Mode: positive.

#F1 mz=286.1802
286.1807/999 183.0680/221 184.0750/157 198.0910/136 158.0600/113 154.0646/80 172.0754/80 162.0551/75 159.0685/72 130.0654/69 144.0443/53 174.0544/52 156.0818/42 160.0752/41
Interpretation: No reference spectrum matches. No formula scored well. Fragments with one fitting formula: 130.0654 C9H8N+. RT = 857 s

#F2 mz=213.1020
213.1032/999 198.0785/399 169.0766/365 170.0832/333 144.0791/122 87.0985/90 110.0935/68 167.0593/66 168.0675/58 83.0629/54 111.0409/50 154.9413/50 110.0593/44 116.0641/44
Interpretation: Tentatively Harmine, COc1ccc2c(c1)[nH]c1c(C)nccc12 (C13H12N2O, [M+H]+). A better scan would help confirm this. RT = 858 s.
Chance of each structure for C13H12N2O [M+H]+: Harmine, COc1ccc2c(c1)[nH]c1c(C)nccc12 0.53; 6-Methoxyharman, COc1ccc2[nH]c3c(C)nccc3c2c1 0.08; none of these 0.39
Assigned peaks: 110.0593 C6H8NO+ loss of C7H5N; 168.0675 C11H8N2+•; 169.0766 C11H9N2+ loss of C2H4O; 170.0832 C11H10N2+•; 198.0785 C12H10N2O+•; 213.1032 precursor

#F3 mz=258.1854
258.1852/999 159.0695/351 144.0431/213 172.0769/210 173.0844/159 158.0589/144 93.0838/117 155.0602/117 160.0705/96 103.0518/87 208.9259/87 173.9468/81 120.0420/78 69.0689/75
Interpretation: C17H24NO+; most likely C17H23NO as [M+H]+. No structure assigned. RT = 858 s

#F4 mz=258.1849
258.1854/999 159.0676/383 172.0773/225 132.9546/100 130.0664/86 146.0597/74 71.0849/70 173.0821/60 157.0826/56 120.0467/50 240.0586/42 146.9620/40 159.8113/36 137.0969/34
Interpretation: Composition C17H24NO+; not identified further. A better scan would help confirm this. RT = 859 s

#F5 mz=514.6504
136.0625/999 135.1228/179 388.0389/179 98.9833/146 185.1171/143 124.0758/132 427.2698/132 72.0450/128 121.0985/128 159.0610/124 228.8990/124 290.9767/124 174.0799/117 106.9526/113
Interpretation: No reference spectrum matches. No formula scored well. Fragments with one fitting formula: 124.0758 C7H10NO+, 72.0450 C3H6NO+. RT = 859 s

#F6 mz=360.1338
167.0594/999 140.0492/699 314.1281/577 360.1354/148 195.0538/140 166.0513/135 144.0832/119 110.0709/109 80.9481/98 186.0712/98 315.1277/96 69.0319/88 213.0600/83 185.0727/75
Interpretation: Composition C21H18N3O3+; not identified further. A better scan would help confirm this. RT = 861 s

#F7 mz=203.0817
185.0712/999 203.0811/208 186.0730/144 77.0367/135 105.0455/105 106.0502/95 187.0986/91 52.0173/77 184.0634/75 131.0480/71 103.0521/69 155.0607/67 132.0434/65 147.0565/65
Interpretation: [M+H]+ of C11H10N2O2, probably Vasicinone, O=c1c2ccccc2nc2n1CCC2O. Likely class: Diazanaphthalenes. A better scan would help confirm this. RT = 863 s.
Chance of each structure for C11H10N2O2 [M+H]+: Vasicinone, O=c1c2ccccc2nc2n1CCC2O 0.83; none of these 0.17
Assigned peaks: 52.0173 C3H2N+ loss of C8H9NO2; 105.0455 C6H5N2+ loss of C5H6O2; 155.0607 C10H7N2+ loss of CH4O2; 185.0712 C11H9N2O+ loss of H2O; 203.0811 precursor

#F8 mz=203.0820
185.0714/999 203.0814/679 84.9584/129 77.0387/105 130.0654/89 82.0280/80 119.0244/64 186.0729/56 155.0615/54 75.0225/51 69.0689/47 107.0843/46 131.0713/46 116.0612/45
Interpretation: [M+H]+ of C11H10N2O2, probably Vasicinone, O=c1c2ccccc2nc2n1CCC2O. Likely class: Diazanaphthalenes. A better scan would help confirm this. RT = 864 s.
Chance of each structure for C11H10N2O2 [M+H]+: Vasicinone, O=c1c2ccccc2nc2n1CCC2O 0.82; none of these 0.18
Assigned peaks: 77.0387 C6H5+ phenyl; 82.0280 C4H4NO+ loss of C7H7NO; 130.0654 C9H8N+ loss of C2H3NO2; 155.0615 C10H7N2+ loss of CH4O2; 185.0714 C11H9N2O+ loss of H2O; 203.0814 precursor

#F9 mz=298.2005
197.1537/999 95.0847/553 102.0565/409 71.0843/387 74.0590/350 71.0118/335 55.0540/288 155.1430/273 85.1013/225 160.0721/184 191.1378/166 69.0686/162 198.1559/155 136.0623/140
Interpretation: Tentatively 3-oxo-C12 homoserine lactone, CCCCCCCCCC(=O)CC(=O)NC1CCOC1=O (C16H27NO4, [M+H]+). RT = 865 s

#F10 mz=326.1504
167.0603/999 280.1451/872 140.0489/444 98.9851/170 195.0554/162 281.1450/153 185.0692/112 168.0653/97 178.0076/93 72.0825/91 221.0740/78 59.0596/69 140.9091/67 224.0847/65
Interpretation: C18H20N3O3+; most likely C18H19N3O3 as [M+H]+. No structure assigned. A better scan would help confirm this. RT = 866 s.
Assigned peaks: 59.0596 C2H7N2+; 140.0489 C10H6N+ loss of C8H14N2O3; 167.0603 C11H7N2+ loss of C7H13NO3; 195.0554 C12H7N2O+ loss of C6H13NO2; 280.1451 C17H18N3O+ loss of CH2O2

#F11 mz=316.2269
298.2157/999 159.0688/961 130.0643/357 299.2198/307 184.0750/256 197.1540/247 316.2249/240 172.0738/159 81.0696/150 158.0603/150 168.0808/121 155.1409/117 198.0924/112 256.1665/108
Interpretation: Tentative composition C20H30NO2+. A better scan would help confirm this. RT = 867 s.
Assigned peaks: 81.0696 C6H9+; 130.0643 C9H8N+ loss of C11H22O2; 158.0603 C10H8NO+ loss of C10H22O; 159.0688 C10H9NO+•; 168.0808 C12H10N+ loss of C8H20O2; 197.1540 C12H21O2+ loss of C8H9N; 298.2157 C20H28NO+ loss of H2O; 316.2249 precursor

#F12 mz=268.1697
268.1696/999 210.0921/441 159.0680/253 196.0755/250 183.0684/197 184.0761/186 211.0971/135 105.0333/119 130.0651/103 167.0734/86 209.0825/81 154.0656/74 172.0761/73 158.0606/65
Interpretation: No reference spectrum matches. Candidate ion formulas, none certain: C18H22NO+, score 0.90. If right, neutral C18H21NO, [M+H]+. Under C18H22NO+: peaks explained: 210.0921 C14H12NO+, 196.0755 C13H10NO+, 184.0761 C12H10NO+, 172.0761 C11H10NO+, 158.0606 C10H8NO+, 154.0656 C11H8N+, 130.0651 C9H8N+, 105.0333 C7H5O+. RT = 867 s

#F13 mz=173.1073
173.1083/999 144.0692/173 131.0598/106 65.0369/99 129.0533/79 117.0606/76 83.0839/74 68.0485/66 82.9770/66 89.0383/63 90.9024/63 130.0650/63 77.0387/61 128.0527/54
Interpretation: Tentative composition C11H13N2+. RT = 869 s

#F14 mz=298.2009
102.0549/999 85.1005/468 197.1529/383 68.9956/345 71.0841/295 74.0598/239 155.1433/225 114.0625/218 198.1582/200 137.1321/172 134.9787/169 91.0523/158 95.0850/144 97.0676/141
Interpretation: Tentatively 3-oxo-C12 homoserine lactone, CCCCCCCCCC(=O)CC(=O)NC1CCOC1=O (C16H27NO4, [M+H]+). Likely class: Carboxylic acids and derivatives. RT = 869 s.
Chance of each structure for C16H27NO4 [M+H]+: 3-oxo-C12 homoserine lactone, CCCCCCCCCC(=O)CC(=O)NC1CCOC1=O 0.58; 4-oxo-N-[(3S)-2-oxooxolan-3-yl]dodecanamide, CCCCCCCCC(=O)CCC(=O)NC1CCOC1=O 0.04; none of these 0.38
Assigned peaks: 74.0598 C3H8NO+; 85.1005 C6H13+; 95.0850 C7H11+; 102.0549 C4H8NO2+ loss of C12H20O2; 137.1321 C10H17+ loss of C6H11NO4; 155.1433 C10H19O+ loss of C6H9NO3; 197.1529 C12H21O2+ loss of C4H7NO2

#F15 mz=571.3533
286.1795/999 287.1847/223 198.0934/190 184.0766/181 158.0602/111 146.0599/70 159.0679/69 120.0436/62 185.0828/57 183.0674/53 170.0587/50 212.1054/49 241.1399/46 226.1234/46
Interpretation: C36H47N2O4+; most likely C18H23NO2 as [2M+H]+. No structure assigned. Another ion of the same compound would help confirm this. RT = 869 s.
Assigned peaks: 120.0436 C7H6NO+; 146.0599 C9H8NO+; 158.0602 C10H8NO+; 184.0766 C12H10NO+; 226.1234 C15H16NO+; 286.1795 C18H24NO2+

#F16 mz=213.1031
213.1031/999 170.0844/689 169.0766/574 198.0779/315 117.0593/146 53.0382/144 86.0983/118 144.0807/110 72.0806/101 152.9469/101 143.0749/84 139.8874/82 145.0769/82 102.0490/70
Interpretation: C13H13N2O+; most likely C13H12N2O as [M+H]+. No structure assigned. A better scan would help confirm this. RT = 870 s.
Chance of each structure for C13H12N2O [M+H]+: Harmine, COc1ccc2c(c1)[nH]c1c(C)nccc12 0.39; 6-Methoxyharman, COc1ccc2[nH]c3c(C)nccc3c2c1 0.07; none of these 0.54
Assigned peaks: 53.0382 C4H5+ loss of C9H8N2O; 144.0807 C10H10N+ loss of C3H3NO; 145.0769 C9H9N2+ loss of C4H4O; 169.0766 C11H9N2+ loss of C2H4O; 170.0844 C11H10N2+•; 213.1031 precursor

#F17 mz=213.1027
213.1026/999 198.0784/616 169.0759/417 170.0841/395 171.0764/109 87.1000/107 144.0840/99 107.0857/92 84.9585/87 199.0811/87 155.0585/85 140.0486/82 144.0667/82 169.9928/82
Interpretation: C13H13N2O+; most likely C13H12N2O as [M+H]+. No structure assigned. A better scan would help confirm this. RT = 871 s.
Chance of each structure for C13H12N2O [M+H]+: Harmine, COc1ccc2c(c1)[nH]c1c(C)nccc12 0.35; 6-Methoxyharman, COc1ccc2[nH]c3c(C)nccc3c2c1 0.11; 7-methoxy-1-methyl-2H-pyrido[3,4-b]indole, COc1ccc2c3cc[nH]c(C)c-3nc2c1 0.09; 7-methoxy-1-methyl-5H-pyrido[4,3-b]indole, COc1ccc2c(c1)[nH]c1ccnc(C)c12 0.03; none of these 0.42
Assigned peaks: 169.0759 C11H9N2+ loss of C2H4O; 170.0841 C11H10N2+•; 198.0784 C12H10N2O+•; 213.1026 precursor

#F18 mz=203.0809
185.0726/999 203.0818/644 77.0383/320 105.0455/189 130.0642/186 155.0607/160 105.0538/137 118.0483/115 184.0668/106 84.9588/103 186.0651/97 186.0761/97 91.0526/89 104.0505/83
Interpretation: Composition C11H11N2O2+; not identified further. RT = 876 s

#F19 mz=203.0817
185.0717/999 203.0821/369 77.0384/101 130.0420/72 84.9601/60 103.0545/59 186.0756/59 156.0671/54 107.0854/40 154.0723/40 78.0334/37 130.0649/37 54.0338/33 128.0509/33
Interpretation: Tentatively Vasicinone, O=c1c2ccccc2nc2n1CCC2O (C11H10N2O2, [M+H]+). Likely class: Diazanaphthalenes. RT = 876 s.
Chance of each structure for C11H10N2O2 [M+H]+: Vasicinone, O=c1c2ccccc2nc2n1CCC2O 0.61; none of these 0.39
Assigned peaks: 77.0384 C6H5+ loss of C5H6N2O2; 103.0545 C8H7+ loss of C3H4N2O2; 107.0854 C8H11+ loss of C3N2O2; 185.0717 C11H9N2O+ loss of H2O; 203.0821 precursor

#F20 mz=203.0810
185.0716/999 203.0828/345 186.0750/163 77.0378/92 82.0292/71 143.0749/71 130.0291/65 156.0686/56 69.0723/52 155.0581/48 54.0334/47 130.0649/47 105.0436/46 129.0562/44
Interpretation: Tentatively Vasicinone, O=c1c2ccccc2nc2n1CCC2O (C11H10N2O2, [M+H]+). Likely class: Diazanaphthalenes. RT = 877 s.
Chance of each structure for C11H10N2O2 [M+H]+: Vasicinone, O=c1c2ccccc2nc2n1CCC2O 0.64; none of these 0.36
Assigned peaks: 54.0334 C3H4N+ loss of C8H7NO2; 77.0378 C6H5+ loss of C5H6N2O2; 82.0292 C4H4NO+ loss of C7H7NO; 130.0649 C9H8N+ loss of C2H3NO2; 185.0716 C11H9N2O+ loss of H2O; 203.0828 precursor

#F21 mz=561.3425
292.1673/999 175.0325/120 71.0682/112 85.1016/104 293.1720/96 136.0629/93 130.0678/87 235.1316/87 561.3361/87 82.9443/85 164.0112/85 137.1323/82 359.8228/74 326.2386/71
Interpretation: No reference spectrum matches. No formula scored well. Fragments with one fitting formula: 137.1323 C10H17+, 85.1016 C6H13+. RT = 877 s

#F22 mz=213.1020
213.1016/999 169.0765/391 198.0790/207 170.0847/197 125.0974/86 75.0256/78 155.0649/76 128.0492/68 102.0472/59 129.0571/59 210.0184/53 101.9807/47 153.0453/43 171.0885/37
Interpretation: [M+H]+ of C13H12N2O, probably Harmine, COc1ccc2c(c1)[nH]c1c(C)nccc12. Likely class: Harmala alkaloids. RT = 877 s.
Chance of each structure for C13H12N2O [M+H]+: Harmine, COc1ccc2c(c1)[nH]c1c(C)nccc12 0.82; none of these 0.18
Assigned peaks: 102.0472 C8H6+•; 128.0492 C9H6N+ loss of C4H7NO; 129.0571 C9H7N+•; 169.0765 C11H9N2+ loss of C2H4O; 170.0847 C11H10N2+•; 198.0790 C12H10N2O+•; 213.1016 precursor

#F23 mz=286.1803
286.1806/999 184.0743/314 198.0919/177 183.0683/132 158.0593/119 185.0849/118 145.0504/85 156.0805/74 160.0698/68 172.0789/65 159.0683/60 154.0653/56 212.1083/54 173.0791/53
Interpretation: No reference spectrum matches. No formula scored well. Fragments with one fitting formula: 156.0805 C11H10N+. RT = 880 s

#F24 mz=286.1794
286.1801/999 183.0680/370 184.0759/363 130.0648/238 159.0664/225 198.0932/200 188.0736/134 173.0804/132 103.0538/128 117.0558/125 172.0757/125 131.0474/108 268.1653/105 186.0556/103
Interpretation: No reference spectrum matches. Candidate ion formulas, none certain: C18H24NO2+, score 0.68. If right, neutral C18H23NO2, [M+H]+. Under C18H24NO2+: fragment formulas: 186.0556 C11H8NO2+, 184.0759 C12H10NO+, 172.0757 C11H10NO+, 130.0648 C9H8N+, 103.0538 C8H7+. RT = 881 s

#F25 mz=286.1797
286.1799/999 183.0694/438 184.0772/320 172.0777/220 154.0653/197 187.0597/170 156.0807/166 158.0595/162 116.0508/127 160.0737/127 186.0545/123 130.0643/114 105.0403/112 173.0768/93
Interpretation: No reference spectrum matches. No formula scored well. Fragments with one fitting formula: 156.0807 C11H10N+. RT = 881 s

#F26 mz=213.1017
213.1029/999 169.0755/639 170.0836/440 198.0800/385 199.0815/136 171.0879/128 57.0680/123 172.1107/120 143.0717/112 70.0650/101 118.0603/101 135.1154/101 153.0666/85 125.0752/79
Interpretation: Composition C13H13N2O+; not identified further. A better scan would help confirm this. RT = 882 s

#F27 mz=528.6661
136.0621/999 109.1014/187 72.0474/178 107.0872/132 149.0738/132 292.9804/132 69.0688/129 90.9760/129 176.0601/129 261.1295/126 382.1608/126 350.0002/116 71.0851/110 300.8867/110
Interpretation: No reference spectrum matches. No formula scored well. Fragments with one fitting formula: 136.0621 C5H6N5+, 109.1014 C8H13+, 71.0851 C5H11+. RT = 883 s

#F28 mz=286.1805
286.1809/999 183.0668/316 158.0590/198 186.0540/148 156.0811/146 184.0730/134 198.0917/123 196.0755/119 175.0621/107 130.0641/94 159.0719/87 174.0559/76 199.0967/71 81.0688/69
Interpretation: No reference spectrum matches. No formula scored well. Fragments with one fitting formula: 156.0811 C11H10N+. RT = 883 s

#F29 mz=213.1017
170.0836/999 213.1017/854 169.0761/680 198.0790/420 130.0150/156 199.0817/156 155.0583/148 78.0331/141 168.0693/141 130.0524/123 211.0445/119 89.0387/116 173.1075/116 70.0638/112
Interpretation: [M+H]+ of C13H12N2O, probably Harmine, COc1ccc2c(c1)[nH]c1c(C)nccc12. Likely class: Harmala alkaloids. RT = 883 s.
Chance of each structure for C13H12N2O [M+H]+: Harmine, COc1ccc2c(c1)[nH]c1c(C)nccc12 0.83; none of these 0.17
Assigned peaks: 78.0331 C5H4N+ loss of C8H9NO; 89.0387 C7H5+ loss of C6H8N2O; 130.0524 C8H6N2+•; 168.0693 C11H8N2+•; 169.0761 C11H9N2+ loss of C2H4O; 170.0836 C11H10N2+•; 198.0790 C12H10N2O+•; 213.1017 precursor

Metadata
Sample origin: Pseudomonas aeruginosa
Acquired on: timsTOF Pro
Material: bacterial cell pellet
Method: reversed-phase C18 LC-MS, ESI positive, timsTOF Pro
Extract: methanol
Time: grown to OD600 about 2
Strain: isolate ZG8038581181
Medium: LB medium
Project: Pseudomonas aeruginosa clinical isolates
